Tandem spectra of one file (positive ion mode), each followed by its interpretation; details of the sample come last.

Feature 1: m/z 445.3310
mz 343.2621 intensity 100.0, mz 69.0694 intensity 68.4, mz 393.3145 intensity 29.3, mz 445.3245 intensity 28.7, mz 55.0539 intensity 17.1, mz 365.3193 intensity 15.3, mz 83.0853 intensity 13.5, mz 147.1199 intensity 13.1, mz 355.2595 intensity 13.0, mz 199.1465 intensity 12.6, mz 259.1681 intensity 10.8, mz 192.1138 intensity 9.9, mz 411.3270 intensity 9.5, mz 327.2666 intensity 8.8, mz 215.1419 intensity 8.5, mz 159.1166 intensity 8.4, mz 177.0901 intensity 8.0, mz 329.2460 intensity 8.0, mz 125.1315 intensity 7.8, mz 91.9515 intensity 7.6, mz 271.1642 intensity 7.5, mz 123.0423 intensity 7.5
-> Tentative composition C28H45O4+. tR 866 s.
Ranked candidates for C28H44O4 [M+H]+: CC(C)C(C)C=CC(C)C1CCC2C3=CC(O)C45CC(O)CCC4(C)C3(CCC21C)OO5 (0.22); CC(=O)OC1CCC2(C)C(CCC3C4CC5OC6(CCC(C)CO6)C(C)C5C4CCC32)C1 (0.03); not listed (0.75)

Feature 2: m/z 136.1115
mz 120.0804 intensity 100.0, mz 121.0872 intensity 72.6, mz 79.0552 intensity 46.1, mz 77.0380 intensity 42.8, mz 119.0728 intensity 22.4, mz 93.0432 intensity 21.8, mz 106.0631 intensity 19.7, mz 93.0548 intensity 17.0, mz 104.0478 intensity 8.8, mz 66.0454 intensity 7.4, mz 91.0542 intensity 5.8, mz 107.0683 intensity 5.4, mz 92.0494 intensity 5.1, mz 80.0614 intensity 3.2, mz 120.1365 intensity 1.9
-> Neutral losses: C3H9N to 77.0380. Ion formula C9H14N+; adduct and structure open. This scan alone may not settle the call. tR 853 s.

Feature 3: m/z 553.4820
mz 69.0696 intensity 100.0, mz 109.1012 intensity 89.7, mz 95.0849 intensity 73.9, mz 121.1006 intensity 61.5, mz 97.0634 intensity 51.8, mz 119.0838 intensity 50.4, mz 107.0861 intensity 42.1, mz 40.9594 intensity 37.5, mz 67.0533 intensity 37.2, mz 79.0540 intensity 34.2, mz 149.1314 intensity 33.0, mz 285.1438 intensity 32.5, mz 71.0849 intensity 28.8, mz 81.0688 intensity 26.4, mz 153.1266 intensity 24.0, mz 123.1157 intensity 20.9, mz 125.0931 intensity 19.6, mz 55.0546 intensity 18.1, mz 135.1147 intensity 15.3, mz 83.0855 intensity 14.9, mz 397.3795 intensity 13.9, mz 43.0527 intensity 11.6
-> Peaks explained: 109.1012 C8H13+, 69.0696 C5H9+. Ion C34H65O5+, likely [M+H]+ of C34H64O5; structure open. Likely class: Glycerolipids. tR 845 s.

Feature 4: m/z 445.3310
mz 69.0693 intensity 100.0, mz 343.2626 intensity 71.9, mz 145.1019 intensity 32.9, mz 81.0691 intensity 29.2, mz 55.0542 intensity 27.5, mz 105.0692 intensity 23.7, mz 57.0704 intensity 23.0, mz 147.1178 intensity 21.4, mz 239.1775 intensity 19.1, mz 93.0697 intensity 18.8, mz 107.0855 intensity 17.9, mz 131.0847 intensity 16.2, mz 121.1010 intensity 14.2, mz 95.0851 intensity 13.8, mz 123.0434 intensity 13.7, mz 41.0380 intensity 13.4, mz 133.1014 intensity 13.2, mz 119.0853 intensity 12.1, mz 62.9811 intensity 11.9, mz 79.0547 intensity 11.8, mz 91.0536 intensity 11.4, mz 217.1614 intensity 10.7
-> Main product ions: 343.2626 C23H35O2+, 81.0691 C6H9+, 69.0693 C5H9+. Ion C28H45O4+, likely [M+H]+ of C28H44O4; structure open. tR 866 s.

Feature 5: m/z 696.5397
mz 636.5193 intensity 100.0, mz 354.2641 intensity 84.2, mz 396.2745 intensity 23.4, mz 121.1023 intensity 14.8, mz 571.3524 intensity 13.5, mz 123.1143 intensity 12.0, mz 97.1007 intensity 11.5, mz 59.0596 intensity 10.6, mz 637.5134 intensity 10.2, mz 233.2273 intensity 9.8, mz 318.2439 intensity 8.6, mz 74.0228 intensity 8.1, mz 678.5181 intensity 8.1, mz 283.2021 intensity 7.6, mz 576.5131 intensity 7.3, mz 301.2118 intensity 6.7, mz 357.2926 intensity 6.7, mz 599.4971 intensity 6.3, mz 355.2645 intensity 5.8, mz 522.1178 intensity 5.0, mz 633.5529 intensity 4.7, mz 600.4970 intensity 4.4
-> Neutral losses: C2H4O2 to 636.5193. Fragments with one fitting formula: 97.1007 C7H13+, 74.0228 C2H4NO2+, 59.0596 C2H7N2+. tR 861 s.

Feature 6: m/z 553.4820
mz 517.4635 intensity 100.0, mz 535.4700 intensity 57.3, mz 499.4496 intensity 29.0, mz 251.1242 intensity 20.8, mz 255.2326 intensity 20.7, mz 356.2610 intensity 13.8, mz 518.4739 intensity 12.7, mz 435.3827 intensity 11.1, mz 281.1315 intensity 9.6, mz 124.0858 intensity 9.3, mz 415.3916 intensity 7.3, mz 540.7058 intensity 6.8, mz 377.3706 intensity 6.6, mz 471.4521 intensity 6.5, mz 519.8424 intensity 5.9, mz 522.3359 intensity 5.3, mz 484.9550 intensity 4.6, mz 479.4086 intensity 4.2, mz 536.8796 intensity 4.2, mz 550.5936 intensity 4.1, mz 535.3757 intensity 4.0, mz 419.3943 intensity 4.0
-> Neutral losses: H2O to 535.4700, 3 H2O to 499.4496. Tentative composition C34H65O5+. tR 845 s.

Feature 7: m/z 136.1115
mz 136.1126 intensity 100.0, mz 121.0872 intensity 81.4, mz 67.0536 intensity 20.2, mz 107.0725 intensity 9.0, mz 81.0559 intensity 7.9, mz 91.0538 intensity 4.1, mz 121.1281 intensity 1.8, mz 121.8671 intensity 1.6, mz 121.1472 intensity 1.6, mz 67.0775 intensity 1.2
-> Ion formula C9H14N+; adduct and structure open. This scan alone may not settle the call. tR 867 s.

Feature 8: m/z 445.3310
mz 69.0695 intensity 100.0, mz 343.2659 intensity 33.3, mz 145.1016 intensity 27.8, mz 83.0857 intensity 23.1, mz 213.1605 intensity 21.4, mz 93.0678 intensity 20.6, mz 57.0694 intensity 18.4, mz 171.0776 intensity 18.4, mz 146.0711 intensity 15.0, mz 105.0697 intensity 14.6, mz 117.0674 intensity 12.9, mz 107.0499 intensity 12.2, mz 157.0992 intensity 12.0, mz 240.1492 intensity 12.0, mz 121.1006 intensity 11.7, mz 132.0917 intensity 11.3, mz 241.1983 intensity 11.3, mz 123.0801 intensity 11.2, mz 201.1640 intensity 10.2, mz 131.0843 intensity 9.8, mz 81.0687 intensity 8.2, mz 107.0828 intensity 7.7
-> Tentative composition C28H45O4+. tR 850 s.
Ranked candidates for C28H44O4 [M+H]+: CC(=O)OC1CCC2(C)C(CCC3C4CC5OC6(CCC(C)CO6)C(C)C5C4CCC32)C1 (0.10); CC1CCC2(OC1)OC1(C)CC3C4CCC5CC(O)CCC5(C)C4CC(=O)C3(C)C1C2C (0.04); not listed (0.86)

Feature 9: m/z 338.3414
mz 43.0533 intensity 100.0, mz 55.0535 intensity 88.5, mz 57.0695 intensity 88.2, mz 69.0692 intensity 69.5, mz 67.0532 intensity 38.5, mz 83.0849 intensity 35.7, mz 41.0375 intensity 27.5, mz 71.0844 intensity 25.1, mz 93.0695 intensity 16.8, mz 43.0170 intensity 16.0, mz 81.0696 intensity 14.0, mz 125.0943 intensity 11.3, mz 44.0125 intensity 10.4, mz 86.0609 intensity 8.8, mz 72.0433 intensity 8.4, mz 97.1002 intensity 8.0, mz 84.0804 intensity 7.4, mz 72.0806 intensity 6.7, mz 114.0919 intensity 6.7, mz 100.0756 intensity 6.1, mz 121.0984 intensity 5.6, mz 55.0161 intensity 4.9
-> Assigned ions: 55.0535 C4H7+, 43.0533 C3H7+. Ion C22H44NO+, likely [M+H]+ of C22H43NO; structure open. Likely class: Fatty Acyls. tR 852 s.

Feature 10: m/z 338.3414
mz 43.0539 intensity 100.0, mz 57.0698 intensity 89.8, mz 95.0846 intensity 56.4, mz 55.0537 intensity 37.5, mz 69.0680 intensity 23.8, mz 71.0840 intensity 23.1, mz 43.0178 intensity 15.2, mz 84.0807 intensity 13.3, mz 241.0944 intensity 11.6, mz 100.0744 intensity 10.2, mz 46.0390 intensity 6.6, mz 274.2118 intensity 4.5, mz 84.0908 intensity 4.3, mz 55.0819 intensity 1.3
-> Ion C22H44NO+, likely [M+H]+ of C22H43NO; structure open. tR 856 s.

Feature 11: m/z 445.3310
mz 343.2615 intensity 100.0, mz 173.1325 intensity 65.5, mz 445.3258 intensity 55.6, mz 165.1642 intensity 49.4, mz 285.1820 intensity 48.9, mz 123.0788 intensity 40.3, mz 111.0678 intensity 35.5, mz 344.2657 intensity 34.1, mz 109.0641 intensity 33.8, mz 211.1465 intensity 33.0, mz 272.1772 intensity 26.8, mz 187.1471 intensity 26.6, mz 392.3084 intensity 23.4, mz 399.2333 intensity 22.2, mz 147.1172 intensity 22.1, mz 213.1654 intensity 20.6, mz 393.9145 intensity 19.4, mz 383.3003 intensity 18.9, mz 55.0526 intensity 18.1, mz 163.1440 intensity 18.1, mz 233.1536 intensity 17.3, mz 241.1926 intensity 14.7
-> Fragments with one fitting formula: 173.1325 C13H17+, 163.1440 C7H19N2O2+. tR 849 s.

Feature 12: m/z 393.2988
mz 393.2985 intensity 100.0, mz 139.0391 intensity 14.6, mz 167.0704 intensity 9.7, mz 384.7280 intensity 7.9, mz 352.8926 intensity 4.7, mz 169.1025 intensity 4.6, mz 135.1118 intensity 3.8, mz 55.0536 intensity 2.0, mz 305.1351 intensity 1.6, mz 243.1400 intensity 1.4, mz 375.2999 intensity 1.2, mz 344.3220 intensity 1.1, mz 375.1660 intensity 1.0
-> Tentative composition C24H41O4+. tR 864 s.

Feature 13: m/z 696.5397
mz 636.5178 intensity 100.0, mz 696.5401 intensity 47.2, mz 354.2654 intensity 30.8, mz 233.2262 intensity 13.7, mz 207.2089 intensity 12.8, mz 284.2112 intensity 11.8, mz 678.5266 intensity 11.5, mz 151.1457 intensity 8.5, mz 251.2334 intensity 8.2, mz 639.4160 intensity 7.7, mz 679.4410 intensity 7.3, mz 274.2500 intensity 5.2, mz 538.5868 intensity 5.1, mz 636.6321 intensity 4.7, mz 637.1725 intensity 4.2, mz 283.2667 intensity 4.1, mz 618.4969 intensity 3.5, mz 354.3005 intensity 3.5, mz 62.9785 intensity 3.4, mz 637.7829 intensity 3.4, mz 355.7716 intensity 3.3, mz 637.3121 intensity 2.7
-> Neutral losses: H2O to 678.5266, C2H4O2 to 636.5178. tR 861 s.

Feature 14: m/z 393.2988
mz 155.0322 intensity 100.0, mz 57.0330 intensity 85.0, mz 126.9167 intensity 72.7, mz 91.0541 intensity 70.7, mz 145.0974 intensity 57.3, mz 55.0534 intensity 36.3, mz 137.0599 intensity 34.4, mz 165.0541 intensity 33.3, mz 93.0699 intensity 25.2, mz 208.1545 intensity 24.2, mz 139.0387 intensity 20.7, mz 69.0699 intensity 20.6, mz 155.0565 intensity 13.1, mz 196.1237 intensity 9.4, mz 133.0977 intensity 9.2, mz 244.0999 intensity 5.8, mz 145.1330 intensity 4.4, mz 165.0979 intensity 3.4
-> Fragments: 91.0541 C7H7+, 57.0330 C3H5O+. Tentative composition C24H41O4+. tR 865 s.
Ranked candidates for C24H44O6 [M+H-2H2O]+: Sorbitan monooleate, CCCCCCCCC=CCCCCCCCC(=O)OCC(O)C1OCC(O)C1O (0.30); not listed (0.70)

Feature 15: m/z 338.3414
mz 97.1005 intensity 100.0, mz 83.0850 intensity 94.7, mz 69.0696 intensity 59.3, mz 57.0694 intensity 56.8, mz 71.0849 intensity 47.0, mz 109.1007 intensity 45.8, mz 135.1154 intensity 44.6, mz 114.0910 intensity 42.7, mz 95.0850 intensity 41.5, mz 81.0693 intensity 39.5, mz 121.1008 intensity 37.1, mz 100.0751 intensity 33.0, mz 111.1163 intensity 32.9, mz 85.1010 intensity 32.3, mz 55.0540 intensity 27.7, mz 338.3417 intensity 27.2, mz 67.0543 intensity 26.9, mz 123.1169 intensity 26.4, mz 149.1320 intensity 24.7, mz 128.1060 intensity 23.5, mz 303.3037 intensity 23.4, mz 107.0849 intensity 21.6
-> Neutral losses: H2O + NH3 to 303.3037. Peaks explained: 109.1007 C8H13+, 97.1005 C7H13+, 83.0850 C6H11+, 71.0849 C5H11+, 69.0696 C5H9+, 57.0694 C4H9+. Ion C22H44NO+, likely [M+H]+ of C22H43NO; structure open. Likely class: Fatty Acyls. tR 848 s.

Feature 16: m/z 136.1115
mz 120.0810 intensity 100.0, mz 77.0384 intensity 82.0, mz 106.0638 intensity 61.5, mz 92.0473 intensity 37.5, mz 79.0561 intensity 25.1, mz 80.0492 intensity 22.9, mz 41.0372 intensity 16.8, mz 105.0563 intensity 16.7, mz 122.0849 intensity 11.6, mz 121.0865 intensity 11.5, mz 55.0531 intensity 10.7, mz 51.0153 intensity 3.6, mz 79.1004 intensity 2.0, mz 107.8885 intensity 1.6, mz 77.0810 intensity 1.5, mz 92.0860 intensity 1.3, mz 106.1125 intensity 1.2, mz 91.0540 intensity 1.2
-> Neutral losses: C4H8 to 80.0492, C3H9N to 77.0384. Ion formula C9H14N+; adduct and structure open. This scan alone may not settle the call. tR 862 s.

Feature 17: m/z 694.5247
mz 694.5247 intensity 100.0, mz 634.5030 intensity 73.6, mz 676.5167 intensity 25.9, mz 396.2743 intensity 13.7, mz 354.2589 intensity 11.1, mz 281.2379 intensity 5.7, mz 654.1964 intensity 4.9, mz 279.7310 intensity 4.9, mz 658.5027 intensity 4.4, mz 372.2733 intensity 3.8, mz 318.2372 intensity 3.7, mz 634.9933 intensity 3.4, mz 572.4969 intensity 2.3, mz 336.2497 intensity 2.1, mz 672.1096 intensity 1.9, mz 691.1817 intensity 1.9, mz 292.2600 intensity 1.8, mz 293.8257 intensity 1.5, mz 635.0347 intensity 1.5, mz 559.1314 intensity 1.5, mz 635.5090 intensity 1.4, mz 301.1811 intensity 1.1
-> Neutral losses: C2H4O2 to 634.5030. Tentative composition C40H72NO8+. This scan alone may not settle the call. tR 840 s.

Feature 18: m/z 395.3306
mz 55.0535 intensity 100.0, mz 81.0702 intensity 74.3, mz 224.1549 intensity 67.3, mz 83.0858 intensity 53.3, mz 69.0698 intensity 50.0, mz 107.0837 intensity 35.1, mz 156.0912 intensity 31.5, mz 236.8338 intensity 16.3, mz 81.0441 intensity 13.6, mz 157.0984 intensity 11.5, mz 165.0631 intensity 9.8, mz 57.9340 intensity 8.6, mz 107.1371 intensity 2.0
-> Ion formula C28H43O+; adduct and structure open. This scan alone may not settle the call. tR 842 s.
Ranked candidates: Cerevisterol, CC(C)C(C)C=CC(C)C1CCC2C3=CC(O)C4(O)CC(O)CCC4(C)C3CCC21C as [M+H-2H2O]+ (0.30); dehydroergosterol, CC(C)C(C)C=CC(C)C1CCC2C3=CC=C4CC(O)CCC4(C)C3=CCC21C as [M+H]+ (0.13); CC(C)C(C)C=CC(C)C1C(O)CC2C3=CC=C4CC(O)CCC4(C)C3CCC21C as [M+H-H2O]+ (0.07); 5,6-Epoxyergosterol, CC(C)C(C)C=CC(C)C1CCC2C3=CC4OC45CC(O)CCC5(C)C3CCC21C as [M+H-H2O]+ (0.04); not listed (0.46)

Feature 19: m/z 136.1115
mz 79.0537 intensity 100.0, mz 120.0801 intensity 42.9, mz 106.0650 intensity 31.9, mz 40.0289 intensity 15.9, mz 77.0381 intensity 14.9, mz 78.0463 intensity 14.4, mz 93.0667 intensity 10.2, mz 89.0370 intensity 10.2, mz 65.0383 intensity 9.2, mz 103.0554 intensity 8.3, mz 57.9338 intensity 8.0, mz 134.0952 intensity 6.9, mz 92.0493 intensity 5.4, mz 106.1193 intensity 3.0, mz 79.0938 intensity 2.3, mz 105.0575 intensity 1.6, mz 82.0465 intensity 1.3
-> Neutral losses: C3H9N to 77.0381. Ion formula C9H14N+; adduct and structure open. This scan alone may not settle the call. tR 845 s.

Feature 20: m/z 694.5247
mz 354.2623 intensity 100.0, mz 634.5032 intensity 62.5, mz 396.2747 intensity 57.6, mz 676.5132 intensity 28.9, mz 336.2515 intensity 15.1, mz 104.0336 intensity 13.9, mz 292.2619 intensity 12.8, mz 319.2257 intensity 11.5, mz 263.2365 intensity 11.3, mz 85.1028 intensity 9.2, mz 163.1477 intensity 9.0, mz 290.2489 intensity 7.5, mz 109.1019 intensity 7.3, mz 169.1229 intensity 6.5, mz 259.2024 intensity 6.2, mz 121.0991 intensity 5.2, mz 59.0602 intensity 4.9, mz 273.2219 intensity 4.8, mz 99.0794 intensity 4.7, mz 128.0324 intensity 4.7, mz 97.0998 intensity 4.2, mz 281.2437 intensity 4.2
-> Neutral losses: H2O to 676.5132, C2H4O2 to 634.5032. Tentative composition C40H72NO8+. tR 841 s.

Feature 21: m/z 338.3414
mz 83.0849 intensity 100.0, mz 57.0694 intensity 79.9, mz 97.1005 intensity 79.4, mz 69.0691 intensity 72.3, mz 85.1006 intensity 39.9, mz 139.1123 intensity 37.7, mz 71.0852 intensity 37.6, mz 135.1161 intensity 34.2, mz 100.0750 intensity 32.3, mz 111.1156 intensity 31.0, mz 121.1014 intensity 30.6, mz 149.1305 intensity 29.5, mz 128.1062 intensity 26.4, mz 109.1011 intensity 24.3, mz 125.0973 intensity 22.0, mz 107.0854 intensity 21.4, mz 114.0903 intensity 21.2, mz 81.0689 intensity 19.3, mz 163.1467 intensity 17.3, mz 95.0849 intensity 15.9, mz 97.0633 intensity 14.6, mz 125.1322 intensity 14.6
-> Fragments: 139.1123 C9H15O+, 97.1005 C7H13+, 85.1006 C6H13+, 83.0849 C6H11+, 69.0691 C5H9+, 57.0694 C4H9+. A weak lead: FA 22:1 amide, C22H43NO, [M+H]+. tR 852 s.

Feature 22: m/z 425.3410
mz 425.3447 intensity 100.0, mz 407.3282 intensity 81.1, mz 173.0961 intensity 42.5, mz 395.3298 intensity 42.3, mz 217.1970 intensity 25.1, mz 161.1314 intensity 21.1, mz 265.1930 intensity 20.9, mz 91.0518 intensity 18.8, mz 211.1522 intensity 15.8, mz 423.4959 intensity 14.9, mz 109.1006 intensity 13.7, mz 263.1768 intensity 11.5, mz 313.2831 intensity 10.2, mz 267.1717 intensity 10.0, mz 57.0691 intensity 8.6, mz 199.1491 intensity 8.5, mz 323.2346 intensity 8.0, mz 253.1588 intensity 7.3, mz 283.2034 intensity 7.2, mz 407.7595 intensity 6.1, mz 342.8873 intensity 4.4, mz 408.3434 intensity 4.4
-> Neutral losses: CH2O to 395.3298. Tentative formulas, best first: C29H45O2+ (48% of fragment height). Under C29H45O2+: assigned ions: 407.3282 C29H43O+, 395.3298 C28H43O+, 173.0961 C12H13O+, 161.1314 C12H17+. tR 861 s.

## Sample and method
Sample origin: Aspergillus section Flavi
Mass spectrometer: Agilent Quadrupole Time-of-Flight LC/MS
Medium: Czapek yeast agar (CYA)
Time: 7 days
Material: agar culture plugs
Extract: isopropanol:ethyl acetate (1:3) with 1% formic acid
Project: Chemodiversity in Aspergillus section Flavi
